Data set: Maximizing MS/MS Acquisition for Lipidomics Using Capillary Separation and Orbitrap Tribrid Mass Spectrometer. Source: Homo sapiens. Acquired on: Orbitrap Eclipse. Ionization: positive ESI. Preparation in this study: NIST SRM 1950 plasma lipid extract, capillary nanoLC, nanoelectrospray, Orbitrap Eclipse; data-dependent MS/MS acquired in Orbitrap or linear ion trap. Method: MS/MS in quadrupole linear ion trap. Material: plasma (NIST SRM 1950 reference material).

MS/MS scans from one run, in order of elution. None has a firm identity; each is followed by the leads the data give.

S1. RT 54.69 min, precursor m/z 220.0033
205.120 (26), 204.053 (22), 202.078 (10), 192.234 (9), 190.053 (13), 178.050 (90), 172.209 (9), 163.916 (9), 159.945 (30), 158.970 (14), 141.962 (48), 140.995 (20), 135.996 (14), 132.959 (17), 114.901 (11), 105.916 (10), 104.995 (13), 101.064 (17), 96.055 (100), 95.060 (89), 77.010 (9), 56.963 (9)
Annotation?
Formula: undetermined. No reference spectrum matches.

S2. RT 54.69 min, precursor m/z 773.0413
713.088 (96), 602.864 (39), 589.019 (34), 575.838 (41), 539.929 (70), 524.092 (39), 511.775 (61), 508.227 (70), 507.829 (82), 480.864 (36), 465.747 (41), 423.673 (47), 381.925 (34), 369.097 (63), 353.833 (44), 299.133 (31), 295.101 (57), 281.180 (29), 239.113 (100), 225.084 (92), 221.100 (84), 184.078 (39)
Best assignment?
Formula: undetermined. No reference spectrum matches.

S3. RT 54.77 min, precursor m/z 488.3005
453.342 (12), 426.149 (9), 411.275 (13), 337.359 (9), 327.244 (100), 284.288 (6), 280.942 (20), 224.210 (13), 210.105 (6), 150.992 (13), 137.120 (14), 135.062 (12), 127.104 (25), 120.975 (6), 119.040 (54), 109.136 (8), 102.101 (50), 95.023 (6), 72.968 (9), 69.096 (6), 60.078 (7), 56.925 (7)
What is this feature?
Tentative composition C28H42NO6+. A better scan would help confirm this. Much of the strong signal is not assigned to this ion.

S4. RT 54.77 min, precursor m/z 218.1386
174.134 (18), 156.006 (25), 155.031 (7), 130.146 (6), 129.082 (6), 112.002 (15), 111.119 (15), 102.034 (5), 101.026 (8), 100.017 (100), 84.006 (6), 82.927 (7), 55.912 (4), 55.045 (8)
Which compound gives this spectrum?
Tentative composition C10H20NO4+.

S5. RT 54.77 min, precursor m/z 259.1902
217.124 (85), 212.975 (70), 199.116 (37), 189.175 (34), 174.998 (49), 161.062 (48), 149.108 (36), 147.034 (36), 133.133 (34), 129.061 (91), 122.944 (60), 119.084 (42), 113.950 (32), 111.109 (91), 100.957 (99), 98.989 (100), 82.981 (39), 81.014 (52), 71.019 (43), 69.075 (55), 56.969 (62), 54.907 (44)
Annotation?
Formula: undetermined. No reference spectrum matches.

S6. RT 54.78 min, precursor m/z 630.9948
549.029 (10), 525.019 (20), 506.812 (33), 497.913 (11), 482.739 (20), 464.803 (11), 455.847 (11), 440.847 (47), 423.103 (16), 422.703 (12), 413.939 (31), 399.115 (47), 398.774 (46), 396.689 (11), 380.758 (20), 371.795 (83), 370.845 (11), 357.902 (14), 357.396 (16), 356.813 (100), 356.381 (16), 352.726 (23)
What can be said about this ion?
Likely inorganic or metal-containing ion. Estimated probability 0.65.

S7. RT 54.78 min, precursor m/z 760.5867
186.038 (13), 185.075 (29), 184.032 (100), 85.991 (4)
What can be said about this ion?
Tentative composition C42H83NO8P+. A better scan would help confirm this.

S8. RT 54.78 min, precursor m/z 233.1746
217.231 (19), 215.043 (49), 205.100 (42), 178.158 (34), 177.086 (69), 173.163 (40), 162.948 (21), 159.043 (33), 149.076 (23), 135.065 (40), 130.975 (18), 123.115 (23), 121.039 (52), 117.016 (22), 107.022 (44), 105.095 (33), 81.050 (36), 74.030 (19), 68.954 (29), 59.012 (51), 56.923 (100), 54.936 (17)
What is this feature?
Formula: undetermined. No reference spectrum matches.
